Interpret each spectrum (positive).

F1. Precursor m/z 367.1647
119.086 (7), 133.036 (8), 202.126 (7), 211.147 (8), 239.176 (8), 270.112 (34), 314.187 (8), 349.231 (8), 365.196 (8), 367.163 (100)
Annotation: Best ion formula, uncertain: C19H24N2NaO4+. A better scan would help confirm this. Eluted at 3.9 min.

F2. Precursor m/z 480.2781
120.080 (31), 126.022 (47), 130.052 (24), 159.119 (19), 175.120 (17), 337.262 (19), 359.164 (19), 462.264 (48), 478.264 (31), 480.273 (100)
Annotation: No confident match or formula. Eluted at 4.0 min.

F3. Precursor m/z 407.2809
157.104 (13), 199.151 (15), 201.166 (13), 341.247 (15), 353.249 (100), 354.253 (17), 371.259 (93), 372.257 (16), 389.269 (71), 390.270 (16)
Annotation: Mass differences fit H2O to 389.269, 2 H2O to 371.259, 3 H2O to 353.249. Eluted at 3.7 min.

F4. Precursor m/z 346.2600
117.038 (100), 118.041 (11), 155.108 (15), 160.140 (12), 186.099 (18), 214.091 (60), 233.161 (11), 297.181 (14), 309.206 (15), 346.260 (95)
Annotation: Best ion formula, uncertain: C18H36NO5+. A better scan would help confirm this. Much of the strong signal is not assigned to this ion. Eluted at 4.0 min.

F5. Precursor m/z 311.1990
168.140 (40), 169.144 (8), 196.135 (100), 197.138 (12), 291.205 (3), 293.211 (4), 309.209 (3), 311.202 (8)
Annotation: Ion C16H27N2O4+, likely [M+H]+ of C16H26N2O4; structure open. Likely class: Carboxylic acids and derivatives. Confidence 0.82. Eluted at 3.6 min.
Peaks:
311.202: precursor
196.135: C11H18NO2+ loss of C5H9NO2
168.140: C10H18NO+ loss of C6H9NO3
Structure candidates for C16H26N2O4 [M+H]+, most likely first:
CC(C)(C)CC(=O)N1CCCC1C(=O)N1CCC(C(=O)O)C1: 0.13
CCCCCC(=O)N1CCCC1C(=O)N1CCCC1C(=O)O (in silico): 0.06
something else: 0.81

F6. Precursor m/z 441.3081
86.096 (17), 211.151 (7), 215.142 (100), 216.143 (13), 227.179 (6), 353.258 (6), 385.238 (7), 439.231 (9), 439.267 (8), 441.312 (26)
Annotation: Ion C22H41N4O5+, likely [M+H]+ of C22H40N4O5; structure open. Likely class: Polypeptides. A better scan would help confirm this. Confidence 0.90. Eluted at 3.9 min.
Peaks:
441.312: precursor
353.258: C18H33N4O3+ loss of C4H8O2
227.179: C12H23N2O2+
215.142: C10H19N2O3+
211.151: C16H19+
Structure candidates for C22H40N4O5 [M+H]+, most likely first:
CCC(C)C(NC(=O)C(N)CC(C)C)C(=O)N1CCCC1C(=O)NC(C(=O)O)C(C)C (in silico): 0.04
CC(C)CC(N)C(=O)NC(CC(C)C)C(=O)N1CCCC1C(=O)NC(C(=O)O)C(C)C (in silico): 0.04
CCC(C)C(N)C(=O)NC(C(=O)N1CCCC1C(=O)NC(C(=O)O)C(C)C)C(C)CC (in silico): 0.03
something else: 0.89

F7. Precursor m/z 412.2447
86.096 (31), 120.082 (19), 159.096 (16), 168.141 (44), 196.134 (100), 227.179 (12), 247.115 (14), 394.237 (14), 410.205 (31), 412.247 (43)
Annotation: Ion C20H34N3O6+, likely [M+H]+ of C20H33N3O6; structure open. A better scan would help confirm this. Confidence 0.71. Eluted at 3.5 min.
Peaks:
412.247: precursor
394.237: C20H32N3O5+ loss of H2O
227.179: C12H23N2O2+ loss of C8H11NO4
196.134: C11H18NO2+
168.141: C10H18NO+
120.082: C8H10N+
86.096: C5H12N+

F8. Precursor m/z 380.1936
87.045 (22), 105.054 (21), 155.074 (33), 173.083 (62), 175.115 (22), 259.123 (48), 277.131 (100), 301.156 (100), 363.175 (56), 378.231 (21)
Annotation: Fragments with one fitting formula: 105.054 C4H9O3+, 87.045 C4H7O2+. Eluted at 3.9 min.

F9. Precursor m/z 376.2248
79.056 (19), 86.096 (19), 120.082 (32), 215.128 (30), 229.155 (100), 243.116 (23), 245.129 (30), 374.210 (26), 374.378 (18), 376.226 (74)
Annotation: Ion C20H30N3O4+, likely [M+H]+ of C20H29N3O4; structure open. Confidence 0.81. Eluted at 3.7 min.
Peaks:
376.226: precursor
245.129: C14H17N2O2+ loss of C6H13NO2
243.116: C14H15N2O2+ loss of C6H15NO2
229.155: C11H21N2O3+ loss of C9H9NO
120.082: C8H10N+
86.096: C5H12N+
79.056: C6H7+
Structure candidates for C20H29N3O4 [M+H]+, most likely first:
CC(C)C(NC(=O)C1CCN(C(=O)C(N)Cc2ccccc2)CC1)C(=O)O: 0.21
Phe-Pro-Ile, CCC(C)C(NC(=O)C1CCCN1C(=O)C(N)Cc1ccccc1)C(=O)O: 0.20
something else: 0.59

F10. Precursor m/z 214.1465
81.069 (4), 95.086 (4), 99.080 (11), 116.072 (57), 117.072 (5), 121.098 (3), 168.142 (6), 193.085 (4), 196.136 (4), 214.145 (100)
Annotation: Best ion formula, uncertain: C11H20NO3+. Likely class: Carboxylic acids and derivatives. Confidence 0.59. Eluted at 3.6 min.
Peaks:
214.145: precursor
196.136: C11H18NO2+ loss of H2O
116.072: C5H10NO2+ loss of C6H10O
99.080: C6H11O+ loss of C5H9NO2
95.086: C7H11+ loss of C4H9NO3
81.069: C6H9+ loss of C5H11NO3

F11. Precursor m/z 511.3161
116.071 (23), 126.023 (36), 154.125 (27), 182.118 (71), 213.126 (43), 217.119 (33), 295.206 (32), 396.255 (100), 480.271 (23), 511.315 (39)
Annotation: Ion C25H43N4O7+, likely [M+H]+ of C25H42N4O7; structure open. Confidence 0.89. Eluted at 4.0 min.
Peaks:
511.315: precursor
480.271: C24H38N3O7+ loss of CH5N
217.119: C9H17N2O4+
213.126: C10H17N2O3+
182.118: C10H16NO2+
154.125: C9H16NO+
116.071: C5H10NO2+

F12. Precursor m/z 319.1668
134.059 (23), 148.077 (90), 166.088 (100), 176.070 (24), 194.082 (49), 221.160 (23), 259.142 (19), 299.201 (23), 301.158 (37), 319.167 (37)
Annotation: Best ion formula, uncertain: C17H23N2O4+. Confidence 0.72. Eluted at 3.6 min.
Peaks:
319.167: precursor
301.158: C17H21N2O3+ loss of H2O
194.082: C10H12NO3+ loss of C7H11NO
166.088: C9H12NO2+ loss of C8H11NO2
148.077: C9H10NO+ loss of C8H13NO3

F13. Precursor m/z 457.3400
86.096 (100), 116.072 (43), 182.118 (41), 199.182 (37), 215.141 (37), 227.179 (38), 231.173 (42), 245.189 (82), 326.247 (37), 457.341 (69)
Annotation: Ion C23H45N4O5+, likely [M+H]+ of C23H44N4O5; structure open. A better scan would help confirm this. Confidence 0.91. Eluted at 3.6 min.
Peaks:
457.341: precursor
326.247: C17H32N3O3+ loss of C6H13NO2
245.189: C12H25N2O3+
231.173: C11H23N2O3+
227.179: C17H23+
215.141: C10H19N2O3+
199.182: C11H23N2O+
182.118: C10H16NO2+
116.072: C5H10NO2+
86.096: C5H12N+

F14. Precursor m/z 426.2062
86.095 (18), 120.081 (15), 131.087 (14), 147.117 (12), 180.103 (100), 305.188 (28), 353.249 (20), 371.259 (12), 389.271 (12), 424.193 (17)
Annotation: Fragments with one fitting formula: 131.087 C10H11+. Candidate ion formulas, none certain: C23H28N3O5+ (63% of fragment height). Eluted at 3.5 min.

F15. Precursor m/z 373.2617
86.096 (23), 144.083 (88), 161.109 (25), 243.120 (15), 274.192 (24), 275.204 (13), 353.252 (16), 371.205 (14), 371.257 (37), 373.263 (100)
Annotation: Ion C21H33N4O2+, likely [M+H]+ of C21H32N4O2; structure open. Likely class: Carboxylic acids and derivatives. A better scan would help confirm this. Confidence 0.88. Eluted at 3.7 min.
Peaks:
275.204: C18H27O2+ loss of C3H6N4
274.192: C16H24N3O+ loss of C5H9NO
161.109: C10H13N2+
144.083: C10H10N+
86.096: C5H12N+

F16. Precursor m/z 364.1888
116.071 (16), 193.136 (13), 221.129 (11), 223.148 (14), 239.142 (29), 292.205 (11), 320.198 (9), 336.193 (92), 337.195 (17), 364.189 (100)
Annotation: Composition C18H26N3O5+; not identified further. A better scan would help confirm this. Confidence 0.90. Eluted at 3.5 min.
Peaks:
364.189: precursor
336.193: C17H26N3O4+ loss of CO
320.198: C17H26N3O3+ loss of CO2
292.205: C16H26N3O2+ loss of C2O3
239.142: C12H19N2O3+ loss of C6H7NO2
223.148: C17H19+ loss of CH7N3O5
221.129: C12H17N2O2+ loss of C6H9NO3
193.136: C11H17N2O+ loss of C7H9NO4
116.071: C5H10NO2+

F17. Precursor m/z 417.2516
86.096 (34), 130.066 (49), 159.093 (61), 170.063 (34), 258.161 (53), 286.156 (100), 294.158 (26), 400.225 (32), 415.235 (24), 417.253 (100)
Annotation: [M+H]+ of C22H32N4O4; a weak lead is CCC(C)C(NC(=O)C(NC(=O)C(N)Cc1c[nH]c2ccccc12)C(C)C)C(=O)O or something close to it. Confidence 0.51. Eluted at 3.5 min.
Peaks:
417.253: precursor
400.225: C22H30N3O4+ loss of NH3
286.156: C16H20N3O2+ loss of C6H13NO2
258.161: C15H20N3O+ loss of C7H13NO3
170.063: C11H8NO+
159.093: C10H11N2+
130.066: C9H8N+
86.096: C5H12N+
Structure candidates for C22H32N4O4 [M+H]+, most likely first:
CC(C)CC(NC(=O)C(NC(=O)C(N)Cc1c[nH]c2ccccc12)C(C)C)C(=O)O: 0.14
CCC(C)C(NC(=O)C(NC(=O)C(N)Cc1c[nH]c2ccccc12)C(C)C)C(=O)O: 0.10
something else: 0.76

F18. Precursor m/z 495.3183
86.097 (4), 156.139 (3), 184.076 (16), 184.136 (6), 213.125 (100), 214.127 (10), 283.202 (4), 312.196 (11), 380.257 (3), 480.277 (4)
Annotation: Best ion formula, uncertain: C25H43N4O6+. Confidence 0.67. Eluted at 4.0 min.
Peaks:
312.196: C15H26N3O4+ loss of C10H17NO2
213.125: C10H17N2O3+
184.136: C10H18NO2+

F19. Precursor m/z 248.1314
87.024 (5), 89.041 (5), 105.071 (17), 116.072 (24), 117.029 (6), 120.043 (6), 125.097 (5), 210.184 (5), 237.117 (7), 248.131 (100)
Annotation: Best ion formula, uncertain: C14H18NO3+. Eluted at 3.9 min.

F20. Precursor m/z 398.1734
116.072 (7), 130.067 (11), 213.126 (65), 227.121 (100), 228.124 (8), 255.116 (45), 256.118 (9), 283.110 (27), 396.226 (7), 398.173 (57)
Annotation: Ion C21H24N3O5+, likely [M+H]+ of C21H23N3O5; structure open. Confidence 0.82. Eluted at 3.5 min.
Peaks:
398.173: precursor
283.110: C16H15N2O3+ loss of C5H9NO2
255.116: C15H15N2O2+ loss of C6H9NO3
227.121: C14H15N2O+ loss of C7H9NO4
213.126: C10H17N2O3+ loss of C11H7NO2
116.072: C5H10NO2+
Structure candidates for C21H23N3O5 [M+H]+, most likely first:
O=C(Cc1c[nH]c2ccccc12)C(=O)N1CCCC1C(=O)N1CCCC1C(=O)O (in silico): 0.21
something else: 0.79

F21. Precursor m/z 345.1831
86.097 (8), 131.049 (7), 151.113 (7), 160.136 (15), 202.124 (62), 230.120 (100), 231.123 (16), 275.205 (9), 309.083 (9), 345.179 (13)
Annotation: Ion C19H25N2O4+, likely [M+H]+ of C19H24N2O4; structure open. Confidence 0.83. Eluted at 3.8 min.
Peaks:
345.179: precursor
230.120: C14H16NO2+ loss of C5H9NO2
202.124: C13H16NO+ loss of C6H9NO3
151.113: C10H15O+ loss of C9H10N2O3
131.049: C9H7O+
86.097: C5H12N+

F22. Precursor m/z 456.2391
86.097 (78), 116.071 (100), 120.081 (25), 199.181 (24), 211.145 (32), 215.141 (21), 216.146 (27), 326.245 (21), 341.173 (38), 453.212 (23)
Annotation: Fragments with one fitting formula: 120.081 C8H10N+, 116.071 C5H10NO2+, 86.097 C5H12N+. Eluted at 3.7 min.

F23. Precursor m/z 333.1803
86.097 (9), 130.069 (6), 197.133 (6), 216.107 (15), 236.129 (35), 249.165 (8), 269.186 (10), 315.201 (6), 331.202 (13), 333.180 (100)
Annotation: Best ion formula, uncertain: C16H26N2NaO4+. A better scan would help confirm this. Eluted at 3.6 min.

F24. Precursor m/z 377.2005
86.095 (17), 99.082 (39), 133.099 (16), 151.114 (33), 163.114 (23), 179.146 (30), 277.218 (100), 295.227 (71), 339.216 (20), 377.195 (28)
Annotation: Fragments with one fitting formula: 99.082 C6H11O+. Eluted at 4.0 min.

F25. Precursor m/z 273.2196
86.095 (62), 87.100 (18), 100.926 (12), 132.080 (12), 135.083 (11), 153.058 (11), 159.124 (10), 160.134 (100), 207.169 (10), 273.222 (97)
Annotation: Best ion formula, uncertain: C14H29N2O3+. A better scan would help confirm this. Eluted at 3.6 min.

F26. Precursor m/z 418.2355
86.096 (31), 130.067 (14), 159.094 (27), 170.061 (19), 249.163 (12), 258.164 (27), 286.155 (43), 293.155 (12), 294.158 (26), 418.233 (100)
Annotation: Best ion formula, uncertain: C22H32N3O5+. Another ion of the same compound would help confirm this. Confidence 0.50. Eluted at 3.5 min.
Peaks:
418.233: precursor
293.155: C20H21O2+ loss of C2H11N3O3
286.155: C16H20N3O2+ loss of C6H12O3
249.163: C14H21N2O2+ loss of C8H11NO3
170.061: C11H8NO+
159.094: C10H11N2+
130.067: C9H8N+
86.096: C5H12N+

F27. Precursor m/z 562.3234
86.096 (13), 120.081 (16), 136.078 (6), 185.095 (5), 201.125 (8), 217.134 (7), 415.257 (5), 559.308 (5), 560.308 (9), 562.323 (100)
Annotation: Ion C28H44N5O7+, likely [M+H]+ of C28H43N5O7; structure open. Likely class: Polypeptides. A better scan would help confirm this. Confidence 0.86. Eluted at 3.4 min.
Peaks:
562.323: precursor
415.257: C19H35N4O6+ loss of C9H9NO
217.134: C13H17N2O+
201.125: C9H17N2O3+
136.078: C8H10NO+
120.081: C8H10N+
86.096: C5H12N+

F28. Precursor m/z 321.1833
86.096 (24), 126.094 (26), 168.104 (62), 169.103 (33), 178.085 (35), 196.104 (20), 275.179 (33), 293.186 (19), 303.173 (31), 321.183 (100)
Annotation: Best ion formula, uncertain: C17H25N2O4+. Confidence 0.57. Eluted at 3.9 min.
Peaks:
321.183: precursor
303.173: C17H23N2O3+ loss of H2O
293.186: C16H25N2O3+ loss of CO
275.179: C16H23N2O2+ loss of CH2O2
169.103: C13H13+ loss of C4H12N2O4
168.104: C9H14NO2+ loss of C8H11NO2
86.096: C5H12N+

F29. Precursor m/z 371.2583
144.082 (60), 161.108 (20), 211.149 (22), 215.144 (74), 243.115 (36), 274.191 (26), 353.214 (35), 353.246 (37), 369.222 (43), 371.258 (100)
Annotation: Composition C24H35O3+; not identified further. A better scan would help confirm this. Eluted at 3.7 min.

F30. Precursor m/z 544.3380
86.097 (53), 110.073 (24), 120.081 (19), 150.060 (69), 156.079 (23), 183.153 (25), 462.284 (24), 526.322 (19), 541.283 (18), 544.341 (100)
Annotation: Fragments with one fitting formula: 86.097 C5H12N+. Eluted at 4.0 min.

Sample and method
Organism or sample type: Mus musculus
Instrument: maXis
Study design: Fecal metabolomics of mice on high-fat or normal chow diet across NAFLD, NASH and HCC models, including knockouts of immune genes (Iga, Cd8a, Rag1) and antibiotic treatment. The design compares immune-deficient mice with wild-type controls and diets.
Health: NASH, HCC, CD8KO
Method: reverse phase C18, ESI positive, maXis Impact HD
Treatment: high-fat diet
Material: feces
Extract: ethanol-water (9:1)
Time: 11 months
Genotype: Cd8a knockout
Antibiotics: none
Strain: C57Bl/6
Project: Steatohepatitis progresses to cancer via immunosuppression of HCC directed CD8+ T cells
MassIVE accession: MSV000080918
